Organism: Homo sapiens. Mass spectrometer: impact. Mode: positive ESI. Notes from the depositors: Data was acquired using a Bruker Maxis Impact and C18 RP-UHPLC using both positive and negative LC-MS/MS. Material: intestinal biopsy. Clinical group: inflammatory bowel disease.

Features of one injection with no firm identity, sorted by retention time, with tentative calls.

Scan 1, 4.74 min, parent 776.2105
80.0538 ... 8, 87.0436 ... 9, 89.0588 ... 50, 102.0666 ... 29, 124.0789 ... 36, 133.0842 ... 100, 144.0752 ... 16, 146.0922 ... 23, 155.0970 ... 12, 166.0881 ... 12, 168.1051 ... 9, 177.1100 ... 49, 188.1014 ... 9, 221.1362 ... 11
Fragments with one fitting formula: 144.0752 C5H10N3O2+, 89.0588 C4H9O2+, 87.0436 C4H7O2+. Commonly read as 89.0588 (polyethylene glycol unit), though other structures fit. No confident formula. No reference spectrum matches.

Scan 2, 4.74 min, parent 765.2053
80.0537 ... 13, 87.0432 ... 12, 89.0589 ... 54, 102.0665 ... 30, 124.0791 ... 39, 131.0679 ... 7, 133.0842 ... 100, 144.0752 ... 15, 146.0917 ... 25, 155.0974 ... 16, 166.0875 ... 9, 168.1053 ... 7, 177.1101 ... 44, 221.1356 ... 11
Fragments with one fitting formula: 144.0752 C5H10N3O2+, 89.0589 C4H9O2+, 87.0432 C4H7O2+. Commonly read as 89.0589 (polyethylene glycol unit), though other structures fit. No confident formula. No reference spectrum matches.

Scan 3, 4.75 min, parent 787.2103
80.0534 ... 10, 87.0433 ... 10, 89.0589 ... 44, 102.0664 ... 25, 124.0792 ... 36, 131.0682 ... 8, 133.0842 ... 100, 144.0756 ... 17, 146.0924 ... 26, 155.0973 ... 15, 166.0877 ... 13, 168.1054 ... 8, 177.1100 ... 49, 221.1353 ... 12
Fragments with one fitting formula: 144.0756 C5H10N3O2+, 89.0589 C4H9O2+, 87.0433 C4H7O2+. Commonly read as 89.0589 (polyethylene glycol unit), though other structures fit. No confident formula. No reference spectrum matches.

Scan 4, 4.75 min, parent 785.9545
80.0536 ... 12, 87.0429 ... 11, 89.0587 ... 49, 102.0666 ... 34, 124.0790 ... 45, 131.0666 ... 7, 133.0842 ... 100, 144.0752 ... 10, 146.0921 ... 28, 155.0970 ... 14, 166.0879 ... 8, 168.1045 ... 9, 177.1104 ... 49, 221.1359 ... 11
Fragments with one fitting formula: 144.0752 C5H10N3O2+, 89.0587 C4H9O2+, 87.0429 C4H7O2+. Commonly read as 89.0587 (polyethylene glycol unit), though other structures fit. No confident formula. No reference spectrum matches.

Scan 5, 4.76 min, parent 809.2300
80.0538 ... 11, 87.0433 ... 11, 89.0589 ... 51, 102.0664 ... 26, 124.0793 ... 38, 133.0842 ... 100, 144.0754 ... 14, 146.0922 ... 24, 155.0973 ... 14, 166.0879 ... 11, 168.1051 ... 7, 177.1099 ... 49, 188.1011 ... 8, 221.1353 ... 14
Fragments with one fitting formula: 144.0754 C5H10N3O2+, 89.0589 C4H9O2+, 87.0433 C4H7O2+. Commonly read as 89.0589 (polyethylene glycol unit), though other structures fit. No confident formula. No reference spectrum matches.

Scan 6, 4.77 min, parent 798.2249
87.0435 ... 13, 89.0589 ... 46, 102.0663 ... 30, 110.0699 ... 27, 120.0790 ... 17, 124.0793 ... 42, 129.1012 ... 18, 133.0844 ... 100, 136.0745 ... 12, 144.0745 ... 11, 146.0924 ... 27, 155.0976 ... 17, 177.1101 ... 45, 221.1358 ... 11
Fragments with one fitting formula: 136.0745 C8H10NO+, 120.0790 C8H10N+, 110.0699 C5H8N3+, 89.0589 C4H9O2+, 87.0435 C4H7O2+. Commonly read as 120.0790 (phenylalanine immonium), 110.0699 (histidine immonium), 89.0589 (polyethylene glycol unit), though other structures fit. No confident formula. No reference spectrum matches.

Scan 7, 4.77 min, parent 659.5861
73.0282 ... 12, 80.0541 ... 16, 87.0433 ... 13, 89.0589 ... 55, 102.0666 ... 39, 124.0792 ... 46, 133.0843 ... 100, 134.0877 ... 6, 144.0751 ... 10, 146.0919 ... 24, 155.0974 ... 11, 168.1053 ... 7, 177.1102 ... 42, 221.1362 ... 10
Fragments with one fitting formula: 144.0751 C5H10N3O2+, 89.0589 C4H9O2+, 87.0433 C4H7O2+. Commonly read as 89.0589 (polyethylene glycol unit), though other structures fit. No confident formula. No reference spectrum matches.

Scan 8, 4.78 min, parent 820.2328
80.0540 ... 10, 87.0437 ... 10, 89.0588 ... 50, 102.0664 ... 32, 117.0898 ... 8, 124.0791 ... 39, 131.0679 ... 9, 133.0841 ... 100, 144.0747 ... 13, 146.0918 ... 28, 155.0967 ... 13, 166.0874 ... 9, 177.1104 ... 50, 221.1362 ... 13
Fragments with one fitting formula: 144.0747 C5H10N3O2+, 117.0898 C6H13O2+, 89.0588 C4H9O2+. Commonly read as 89.0588 (polyethylene glycol unit), though other structures fit. No confident formula. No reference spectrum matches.

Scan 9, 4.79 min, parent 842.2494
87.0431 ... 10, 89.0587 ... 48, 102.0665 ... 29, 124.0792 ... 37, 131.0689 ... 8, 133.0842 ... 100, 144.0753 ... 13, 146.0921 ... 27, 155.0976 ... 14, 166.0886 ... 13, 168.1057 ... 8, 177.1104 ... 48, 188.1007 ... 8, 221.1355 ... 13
Fragments with one fitting formula: 144.0753 C5H10N3O2+, 131.0689 C6H11O3+, 89.0587 C4H9O2+, 87.0431 C4H7O2+. Commonly read as 89.0587 (polyethylene glycol unit), though other structures fit. No confident formula. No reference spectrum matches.

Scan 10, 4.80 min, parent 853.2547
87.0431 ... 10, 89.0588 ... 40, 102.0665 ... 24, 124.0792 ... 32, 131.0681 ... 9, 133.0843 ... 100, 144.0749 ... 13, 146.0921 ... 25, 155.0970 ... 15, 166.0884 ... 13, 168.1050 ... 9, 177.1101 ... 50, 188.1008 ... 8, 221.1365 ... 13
Fragments with one fitting formula: 144.0749 C5H10N3O2+, 89.0588 C4H9O2+, 87.0431 C4H7O2+. Commonly read as 89.0588 (polyethylene glycol unit), though other structures fit. No confident formula. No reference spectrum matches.

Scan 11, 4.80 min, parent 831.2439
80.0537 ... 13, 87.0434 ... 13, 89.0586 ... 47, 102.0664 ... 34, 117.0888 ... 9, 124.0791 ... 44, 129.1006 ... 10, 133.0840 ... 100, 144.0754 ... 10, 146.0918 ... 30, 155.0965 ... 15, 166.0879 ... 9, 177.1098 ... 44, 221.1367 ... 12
Fragments with one fitting formula: 144.0754 C5H10N3O2+, 89.0586 C4H9O2+, 87.0434 C4H7O2+. Commonly read as 89.0586 (polyethylene glycol unit), though other structures fit. No confident formula. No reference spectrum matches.

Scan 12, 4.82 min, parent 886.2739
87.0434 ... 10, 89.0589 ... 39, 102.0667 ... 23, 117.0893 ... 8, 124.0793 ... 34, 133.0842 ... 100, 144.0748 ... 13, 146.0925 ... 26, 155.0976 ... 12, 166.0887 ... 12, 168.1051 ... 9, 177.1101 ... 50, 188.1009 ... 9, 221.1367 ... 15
Fragments with one fitting formula: 144.0748 C5H10N3O2+, 117.0893 C6H13O2+, 89.0589 C4H9O2+, 87.0434 C4H7O2+. Commonly read as 89.0589 (polyethylene glycol unit), though other structures fit. No confident formula. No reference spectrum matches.

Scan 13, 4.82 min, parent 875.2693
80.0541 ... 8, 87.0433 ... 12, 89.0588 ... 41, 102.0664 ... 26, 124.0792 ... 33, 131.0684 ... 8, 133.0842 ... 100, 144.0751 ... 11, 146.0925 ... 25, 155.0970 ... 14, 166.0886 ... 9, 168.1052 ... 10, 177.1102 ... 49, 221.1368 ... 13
Fragments with one fitting formula: 144.0751 C5H10N3O2+, 131.0684 C6H11O3+, 89.0588 C4H9O2+, 87.0433 C4H7O2+. Commonly read as 89.0588 (polyethylene glycol unit), though other structures fit. No confident formula. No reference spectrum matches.

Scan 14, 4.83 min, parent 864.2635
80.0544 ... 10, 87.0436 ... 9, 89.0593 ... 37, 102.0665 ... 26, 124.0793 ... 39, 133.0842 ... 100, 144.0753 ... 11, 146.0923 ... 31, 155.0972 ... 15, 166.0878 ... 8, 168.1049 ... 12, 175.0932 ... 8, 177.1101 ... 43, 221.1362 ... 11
Fragments with one fitting formula: 144.0753 C5H10N3O2+. No confident formula. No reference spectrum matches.

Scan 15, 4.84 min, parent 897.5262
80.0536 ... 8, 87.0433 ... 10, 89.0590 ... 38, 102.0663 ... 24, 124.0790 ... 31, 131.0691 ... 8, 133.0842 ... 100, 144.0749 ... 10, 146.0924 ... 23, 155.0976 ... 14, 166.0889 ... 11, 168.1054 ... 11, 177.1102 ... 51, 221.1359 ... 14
Fragments with one fitting formula: 144.0749 C5H10N3O2+, 131.0691 C6H11O3+, 89.0590 C4H9O2+, 87.0433 C4H7O2+. Commonly read as 89.0590 (polyethylene glycol unit), though other structures fit. No confident formula. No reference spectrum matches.

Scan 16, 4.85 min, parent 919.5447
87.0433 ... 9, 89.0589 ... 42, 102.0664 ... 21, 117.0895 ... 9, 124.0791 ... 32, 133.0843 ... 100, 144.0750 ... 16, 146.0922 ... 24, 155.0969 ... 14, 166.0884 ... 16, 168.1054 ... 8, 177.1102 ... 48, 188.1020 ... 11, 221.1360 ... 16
Fragments with one fitting formula: 144.0750 C5H10N3O2+, 117.0895 C6H13O2+, 89.0589 C4H9O2+, 87.0433 C4H7O2+. Commonly read as 89.0589 (polyethylene glycol unit), though other structures fit. No confident formula. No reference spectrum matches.

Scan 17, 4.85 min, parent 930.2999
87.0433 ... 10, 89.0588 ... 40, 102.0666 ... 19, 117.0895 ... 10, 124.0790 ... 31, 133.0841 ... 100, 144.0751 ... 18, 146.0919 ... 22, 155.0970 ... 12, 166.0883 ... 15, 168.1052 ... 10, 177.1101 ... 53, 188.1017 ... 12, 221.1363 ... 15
Fragments with one fitting formula: 144.0751 C5H10N3O2+, 117.0895 C6H13O2+, 89.0588 C4H9O2+, 87.0433 C4H7O2+. Commonly read as 89.0588 (polyethylene glycol unit), though other structures fit. No confident formula. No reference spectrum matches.

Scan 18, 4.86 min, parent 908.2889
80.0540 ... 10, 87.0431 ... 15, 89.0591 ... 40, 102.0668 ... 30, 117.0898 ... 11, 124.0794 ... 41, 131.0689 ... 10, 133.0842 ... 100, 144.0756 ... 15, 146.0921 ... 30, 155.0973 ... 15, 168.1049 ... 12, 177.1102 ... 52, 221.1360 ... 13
Fragments with one fitting formula: 144.0756 C5H10N3O2+, 131.0689 C6H11O3+, 117.0898 C6H13O2+, 89.0591 C4H9O2+, 87.0431 C4H7O2+. Commonly read as 89.0591 (polyethylene glycol unit), though other structures fit. No confident formula. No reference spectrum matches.

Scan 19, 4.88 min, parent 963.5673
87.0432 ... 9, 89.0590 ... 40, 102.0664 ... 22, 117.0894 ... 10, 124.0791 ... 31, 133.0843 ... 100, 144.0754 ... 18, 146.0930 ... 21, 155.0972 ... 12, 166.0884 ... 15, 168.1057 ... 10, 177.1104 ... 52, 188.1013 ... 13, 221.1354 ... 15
Fragments with one fitting formula: 144.0754 C5H10N3O2+, 117.0894 C6H13O2+, 89.0590 C4H9O2+, 87.0432 C4H7O2+. Commonly read as 89.0590 (polyethylene glycol unit), though other structures fit. No confident formula. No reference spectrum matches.

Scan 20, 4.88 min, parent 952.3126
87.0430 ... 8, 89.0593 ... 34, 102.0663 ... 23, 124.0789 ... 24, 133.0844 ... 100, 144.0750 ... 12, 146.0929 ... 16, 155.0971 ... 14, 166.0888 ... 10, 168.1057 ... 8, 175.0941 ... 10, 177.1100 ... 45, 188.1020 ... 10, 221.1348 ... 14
Fragments with one fitting formula: 144.0750 C5H10N3O2+, 87.0430 C4H7O2+. No confident formula. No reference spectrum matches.

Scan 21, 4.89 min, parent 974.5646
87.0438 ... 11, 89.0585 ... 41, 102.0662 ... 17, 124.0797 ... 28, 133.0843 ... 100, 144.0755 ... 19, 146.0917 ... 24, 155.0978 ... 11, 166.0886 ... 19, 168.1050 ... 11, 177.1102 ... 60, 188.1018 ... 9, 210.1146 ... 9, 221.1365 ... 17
Fragments with one fitting formula: 144.0755 C5H10N3O2+, 89.0585 C4H9O2+. Commonly read as 89.0585 (polyethylene glycol unit), though other structures fit. No confident formula. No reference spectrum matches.

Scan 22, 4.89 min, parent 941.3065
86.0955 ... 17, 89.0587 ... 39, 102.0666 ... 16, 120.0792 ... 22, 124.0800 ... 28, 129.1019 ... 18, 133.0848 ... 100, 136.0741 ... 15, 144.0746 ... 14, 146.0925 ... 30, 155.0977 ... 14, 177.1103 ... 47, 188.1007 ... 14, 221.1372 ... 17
Fragments with one fitting formula: 136.0741 C8H10NO+, 120.0792 C8H10N+, 89.0587 C4H9O2+, 86.0955 C5H12N+. Commonly read as 136.0741 (tyrosine immonium), 120.0792 (phenylalanine immonium), 89.0587 (polyethylene glycol unit), though other structures fit. No confident formula. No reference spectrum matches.

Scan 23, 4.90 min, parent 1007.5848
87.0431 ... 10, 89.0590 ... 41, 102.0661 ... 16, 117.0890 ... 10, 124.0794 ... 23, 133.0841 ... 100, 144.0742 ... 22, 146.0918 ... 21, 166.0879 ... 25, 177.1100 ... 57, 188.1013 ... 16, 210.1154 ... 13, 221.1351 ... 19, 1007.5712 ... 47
Fragments with one fitting formula: 89.0590 C4H9O2+, 87.0431 C4H7O2+. Commonly read as 89.0590 (polyethylene glycol unit), though other structures fit. No confident formula. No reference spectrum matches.

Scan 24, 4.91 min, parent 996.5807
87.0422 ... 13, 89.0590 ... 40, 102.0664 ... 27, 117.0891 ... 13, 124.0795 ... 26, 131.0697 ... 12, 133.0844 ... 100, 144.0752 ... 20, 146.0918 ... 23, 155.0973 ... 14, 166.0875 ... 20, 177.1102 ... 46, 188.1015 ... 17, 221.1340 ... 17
Fragments with one fitting formula: 144.0752 C5H10N3O2+, 89.0590 C4H9O2+. Commonly read as 89.0590 (polyethylene glycol unit), though other structures fit. No confident formula. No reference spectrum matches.

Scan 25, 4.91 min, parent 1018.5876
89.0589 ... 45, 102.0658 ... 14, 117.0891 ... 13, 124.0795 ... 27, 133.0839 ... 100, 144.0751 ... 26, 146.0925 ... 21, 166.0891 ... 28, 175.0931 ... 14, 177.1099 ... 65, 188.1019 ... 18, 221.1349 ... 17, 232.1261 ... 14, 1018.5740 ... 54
Fragments with one fitting formula: 144.0751 C5H10N3O2+, 89.0589 C4H9O2+. Commonly read as 89.0589 (polyethylene glycol unit), though other structures fit. No confident formula. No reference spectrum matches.

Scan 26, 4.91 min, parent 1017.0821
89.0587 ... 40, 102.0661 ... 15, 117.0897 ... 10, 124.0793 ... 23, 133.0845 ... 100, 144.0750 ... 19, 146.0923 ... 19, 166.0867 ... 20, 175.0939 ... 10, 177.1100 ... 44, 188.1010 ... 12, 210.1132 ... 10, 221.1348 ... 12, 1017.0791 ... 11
Fragments with one fitting formula: 144.0750 C5H10N3O2+, 117.0897 C6H13O2+, 89.0587 C4H9O2+. Commonly read as 89.0587 (polyethylene glycol unit), though other structures fit. No confident formula. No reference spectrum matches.

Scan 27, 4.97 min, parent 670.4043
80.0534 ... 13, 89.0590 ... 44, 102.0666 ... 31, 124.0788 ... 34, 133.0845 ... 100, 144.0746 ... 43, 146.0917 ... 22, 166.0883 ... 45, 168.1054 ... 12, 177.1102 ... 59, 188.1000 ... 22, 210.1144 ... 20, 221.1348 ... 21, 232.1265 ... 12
Fragments with one fitting formula: 89.0590 C4H9O2+. Commonly read as 89.0590 (polyethylene glycol unit), though other structures fit. No confident formula. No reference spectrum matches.

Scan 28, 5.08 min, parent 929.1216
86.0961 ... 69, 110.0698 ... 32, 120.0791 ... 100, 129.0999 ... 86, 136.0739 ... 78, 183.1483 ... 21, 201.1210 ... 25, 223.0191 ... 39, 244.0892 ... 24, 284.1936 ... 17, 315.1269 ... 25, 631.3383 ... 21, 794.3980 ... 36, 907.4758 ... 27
Fragments with one fitting formula: 136.0739 C8H10NO+, 120.0791 C8H10N+, 110.0698 C5H8N3+. Commonly read as 136.0739 (tyrosine immonium), 120.0791 (phenylalanine immonium), 110.0698 (histidine immonium), though other structures fit. No confident formula. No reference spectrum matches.

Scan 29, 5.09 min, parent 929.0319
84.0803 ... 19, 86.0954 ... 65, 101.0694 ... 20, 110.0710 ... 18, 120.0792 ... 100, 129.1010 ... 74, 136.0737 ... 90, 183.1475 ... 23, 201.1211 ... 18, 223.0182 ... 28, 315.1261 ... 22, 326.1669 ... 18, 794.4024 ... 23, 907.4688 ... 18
Fragments with one fitting formula: 136.0737 C8H10NO+, 120.0792 C8H10N+, 101.0694 C4H9N2O+, 86.0954 C5H12N+, 84.0803 C5H10N+. Commonly read as 136.0737 (tyrosine immonium), 120.0792 (phenylalanine immonium), 86.0954 (leucine or isoleucine immonium), though other structures fit. No confident formula. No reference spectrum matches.
